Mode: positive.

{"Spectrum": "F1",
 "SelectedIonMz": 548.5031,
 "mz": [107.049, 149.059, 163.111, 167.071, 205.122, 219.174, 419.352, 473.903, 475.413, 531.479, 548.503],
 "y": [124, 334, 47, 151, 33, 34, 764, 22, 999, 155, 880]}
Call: Likely Irganox 1076, CCCCCCCCCCCCCCCCCCOC(=O)CCc1cc(C(C)(C)C)c(O)c(C(C)(C)C)c1 or a close isomer (C35H62O3, [M+NH4]+). (p = 0.77). Retention 8.2 min.
Fragment ions: 107.049: C7H7O+; 149.059: C9H9O2+; 163.111: C11H15O+; 167.071: C9H11O3+; 419.352: C27H47O3+; 475.413: C31H55O3+; 531.479: C35H63O3+; 548.503: C35H66NO3+ (precursor)
Possible structures for C35H62O3 [M+NH4]+ (probability): Irganox 1076, CCCCCCCCCCCCCCCCCCOC(=O)CCc1cc(C(C)(C)C)c(O)c(C(C)(C)C)c1: 77%; octadecyl 3-(2,3-ditert-butyl-4-hydroxyphenyl)propanoate, CCCCCCCCCCCCCCCCCCOC(=O)CCc1ccc(O)c(C(C)(C)C)c1C(C)(C)C: 3%; not listed: 20%

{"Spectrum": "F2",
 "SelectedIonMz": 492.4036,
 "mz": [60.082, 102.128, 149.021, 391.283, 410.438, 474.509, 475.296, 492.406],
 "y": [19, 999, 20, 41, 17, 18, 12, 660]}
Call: Ion formula probably C30H54NO4+. (p = 0.81). Retention 8.2 min.
Fragment ions: 391.283: C24H39O4+; 492.406: C30H54NO4+ (precursor)

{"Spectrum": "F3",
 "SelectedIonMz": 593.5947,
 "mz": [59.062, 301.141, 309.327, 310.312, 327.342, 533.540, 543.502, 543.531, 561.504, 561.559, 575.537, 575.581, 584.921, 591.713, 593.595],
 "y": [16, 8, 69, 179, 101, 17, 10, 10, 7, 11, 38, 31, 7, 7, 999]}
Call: Tentatively CCCCCCCCCCCCCCCCCC(=O)NCCNC(=O)CCCCCCCCCCCCCCCCC or a related isomer (C38H76N2O2, [M+H]+). A better scan would help confirm this. (p = 0.58). Retention 8.2 min.
Fragment ions: 309.327: C20H41N2+; 310.312: C20H40NO+; 533.540: C35H69N2O+; 593.595: C38H77N2O2+ (precursor)
Possible structures for C38H76N2O2 [M+H]+ (probability): CCCCCCCCCCCCCCCCCC(=O)NCCNC(=O)CCCCCCCCCCCCCCCCC: 58%; not listed: 42%

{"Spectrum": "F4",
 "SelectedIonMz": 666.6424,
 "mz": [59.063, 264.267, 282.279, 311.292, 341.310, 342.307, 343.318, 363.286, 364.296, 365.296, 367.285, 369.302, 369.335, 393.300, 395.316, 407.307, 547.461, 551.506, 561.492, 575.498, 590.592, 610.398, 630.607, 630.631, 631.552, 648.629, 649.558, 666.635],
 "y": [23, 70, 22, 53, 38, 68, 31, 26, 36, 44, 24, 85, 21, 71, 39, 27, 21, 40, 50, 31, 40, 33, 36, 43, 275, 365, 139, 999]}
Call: Likely formula C42H83NO4 ([M+H]+, ion C42H84NO4+). Retention 8.2 min.

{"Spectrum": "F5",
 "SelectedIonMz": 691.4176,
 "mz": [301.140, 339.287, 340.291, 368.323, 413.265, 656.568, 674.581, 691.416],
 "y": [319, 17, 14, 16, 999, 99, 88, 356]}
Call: Likely formula C40H60O8 ([M+Na]+, ion C40H60NaO8+). (p = 0.74). Retention 8.3 min.
Fragment ions: 301.140: C16H22NaO4+; 413.265: C24H38NaO4+; 691.416: C40H60NaO8+ (precursor)

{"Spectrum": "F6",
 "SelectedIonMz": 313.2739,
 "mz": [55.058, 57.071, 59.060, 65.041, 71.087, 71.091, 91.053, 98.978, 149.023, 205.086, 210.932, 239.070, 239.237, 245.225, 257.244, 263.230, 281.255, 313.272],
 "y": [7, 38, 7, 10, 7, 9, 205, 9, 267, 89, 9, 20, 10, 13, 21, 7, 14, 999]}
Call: By mass alone: 91.053 C7H7+, 57.071 C4H9+. Possible markers: 91.053 (benzyl or tropylium). Retention 8.4 min.

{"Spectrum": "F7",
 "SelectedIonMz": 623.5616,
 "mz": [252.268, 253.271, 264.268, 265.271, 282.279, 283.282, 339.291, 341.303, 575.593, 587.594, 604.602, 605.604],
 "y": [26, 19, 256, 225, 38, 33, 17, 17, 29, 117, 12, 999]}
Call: Ion formula probably C39H75O5+. Some main peaks are unassigned, so the spectrum may be mixed. Retention 8.4 min.

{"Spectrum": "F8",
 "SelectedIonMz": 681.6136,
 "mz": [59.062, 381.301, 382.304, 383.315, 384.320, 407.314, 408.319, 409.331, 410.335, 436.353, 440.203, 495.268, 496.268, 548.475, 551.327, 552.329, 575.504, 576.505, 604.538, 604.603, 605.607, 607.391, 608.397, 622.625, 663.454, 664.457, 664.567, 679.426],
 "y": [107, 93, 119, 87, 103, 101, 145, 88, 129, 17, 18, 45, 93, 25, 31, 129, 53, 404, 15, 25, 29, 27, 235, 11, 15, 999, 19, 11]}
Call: Composition C41H81N2O5+; not identified further. Another ion of the same compound would help confirm this. Some main peaks are unassigned, so the spectrum may be mixed. Retention 8.4 min.

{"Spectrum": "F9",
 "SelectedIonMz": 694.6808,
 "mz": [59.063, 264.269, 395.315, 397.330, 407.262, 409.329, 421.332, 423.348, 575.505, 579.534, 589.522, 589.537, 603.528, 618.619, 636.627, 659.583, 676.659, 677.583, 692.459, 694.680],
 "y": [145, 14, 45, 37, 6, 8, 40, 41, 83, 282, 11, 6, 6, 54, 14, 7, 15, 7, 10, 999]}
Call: Likely inorganic or metal-containing ion. A better scan would help confirm this. (p = 0.78). Retention 8.6 min.

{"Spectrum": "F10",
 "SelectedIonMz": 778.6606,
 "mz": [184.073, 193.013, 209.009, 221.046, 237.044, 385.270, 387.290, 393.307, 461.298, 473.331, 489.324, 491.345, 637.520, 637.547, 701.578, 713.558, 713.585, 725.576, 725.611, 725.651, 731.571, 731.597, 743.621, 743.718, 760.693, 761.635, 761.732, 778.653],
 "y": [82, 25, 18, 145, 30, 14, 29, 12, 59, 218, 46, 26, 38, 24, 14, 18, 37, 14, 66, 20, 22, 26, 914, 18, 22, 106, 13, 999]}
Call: Neutral losses: NH3 to 761.635, H2O + NH3 to 743.621. Retention 9.1 min.

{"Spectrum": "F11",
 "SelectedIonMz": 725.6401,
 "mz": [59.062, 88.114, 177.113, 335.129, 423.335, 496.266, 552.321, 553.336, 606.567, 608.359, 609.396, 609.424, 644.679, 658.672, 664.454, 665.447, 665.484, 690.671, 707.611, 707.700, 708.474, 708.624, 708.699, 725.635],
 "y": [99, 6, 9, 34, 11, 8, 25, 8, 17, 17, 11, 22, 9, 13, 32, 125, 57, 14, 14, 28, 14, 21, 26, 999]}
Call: Composition C43H85N2O6+; not identified further. Another ion of the same compound would help confirm this. Retention 9.1 min.

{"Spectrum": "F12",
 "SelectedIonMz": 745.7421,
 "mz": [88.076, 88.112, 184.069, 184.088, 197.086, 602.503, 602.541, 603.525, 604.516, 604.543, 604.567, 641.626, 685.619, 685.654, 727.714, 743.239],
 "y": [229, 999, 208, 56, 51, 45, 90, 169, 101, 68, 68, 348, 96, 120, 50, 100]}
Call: By mass alone: 88.112 C5H14N+, 88.076 C4H10NO+. Retention 9.2 min.

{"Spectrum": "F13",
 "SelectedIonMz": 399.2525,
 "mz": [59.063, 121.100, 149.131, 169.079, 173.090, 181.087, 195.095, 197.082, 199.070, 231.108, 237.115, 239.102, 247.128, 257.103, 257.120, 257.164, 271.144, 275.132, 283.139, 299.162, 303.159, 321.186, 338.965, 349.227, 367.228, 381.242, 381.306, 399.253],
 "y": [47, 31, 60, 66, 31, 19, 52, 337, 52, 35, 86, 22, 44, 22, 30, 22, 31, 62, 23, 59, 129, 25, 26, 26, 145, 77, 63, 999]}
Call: Ion formula probably C25H35O4+. A better scan would help confirm this. Retention 9.3 min.

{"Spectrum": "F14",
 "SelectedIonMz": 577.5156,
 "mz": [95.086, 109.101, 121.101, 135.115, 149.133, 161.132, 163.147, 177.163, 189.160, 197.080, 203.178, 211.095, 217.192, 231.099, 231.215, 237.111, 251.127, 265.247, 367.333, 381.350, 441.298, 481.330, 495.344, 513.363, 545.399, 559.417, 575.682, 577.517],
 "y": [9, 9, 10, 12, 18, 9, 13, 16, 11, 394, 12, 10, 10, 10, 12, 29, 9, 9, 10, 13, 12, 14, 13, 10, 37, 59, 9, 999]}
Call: Ion formula probably C37H69O4+. The call may need more than this one scan. (p = 0.56). Retention 9.4 min.
Fragment ions: 149.133: C11H17+; 197.080: C10H13O4+; 577.517: C37H69O4+ (precursor)

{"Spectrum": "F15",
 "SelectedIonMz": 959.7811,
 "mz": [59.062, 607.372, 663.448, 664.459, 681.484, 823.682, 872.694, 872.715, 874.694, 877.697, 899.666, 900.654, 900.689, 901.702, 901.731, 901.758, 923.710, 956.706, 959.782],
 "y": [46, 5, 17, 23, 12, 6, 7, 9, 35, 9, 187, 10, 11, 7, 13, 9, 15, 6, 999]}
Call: Composition C61H103N2O6+; not identified further. Another ion of the same compound would help confirm this. Retention 9.8 min.

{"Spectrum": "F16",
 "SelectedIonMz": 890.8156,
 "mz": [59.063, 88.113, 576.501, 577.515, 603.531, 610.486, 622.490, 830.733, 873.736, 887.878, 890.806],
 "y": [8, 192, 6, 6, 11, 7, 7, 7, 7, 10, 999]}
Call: Ion formula probably C56H108NO6+. (p = 0.64). Retention 10.1 min.
Fragment ions: 603.531: C39H71O4+; 890.806: C56H108NO6+ (precursor)

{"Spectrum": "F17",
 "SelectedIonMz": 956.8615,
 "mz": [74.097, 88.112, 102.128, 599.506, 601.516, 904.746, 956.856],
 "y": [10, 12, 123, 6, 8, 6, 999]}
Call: Ion formula probably C61H114NO6+. (p = 0.88). Retention 10.2 min.
Fragment ions: 599.506: C39H67O4+; 601.516: C39H69O4+; 956.856: C61H114NO6+ (precursor)

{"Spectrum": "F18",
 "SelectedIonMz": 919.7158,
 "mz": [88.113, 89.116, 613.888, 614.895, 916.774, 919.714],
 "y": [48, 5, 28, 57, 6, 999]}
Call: Ion formula probably C57H100KO6+. Another ion of the same compound would help confirm this. Retention 10.3 min.

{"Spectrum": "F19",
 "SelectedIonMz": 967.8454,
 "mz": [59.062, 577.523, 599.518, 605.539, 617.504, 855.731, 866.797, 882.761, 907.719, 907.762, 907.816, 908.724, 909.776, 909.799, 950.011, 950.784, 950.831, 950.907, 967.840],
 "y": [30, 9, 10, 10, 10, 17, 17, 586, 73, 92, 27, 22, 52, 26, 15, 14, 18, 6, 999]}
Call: Ion formula probably C61H111N2O6+. Another ion of the same compound would help confirm this. (p = 0.77). Retention 10.5 min.
Fragment ions: 907.762: C58H101NO6+•; 907.816: C59H107N2O4+; 909.799: C58H105N2O5+; 967.840: C61H111N2O6+ (precursor)

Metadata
Source: Mus musculus
Method: positive mode
Material: tibialis anterior skeletal muscle
Genotype: wild type
Study: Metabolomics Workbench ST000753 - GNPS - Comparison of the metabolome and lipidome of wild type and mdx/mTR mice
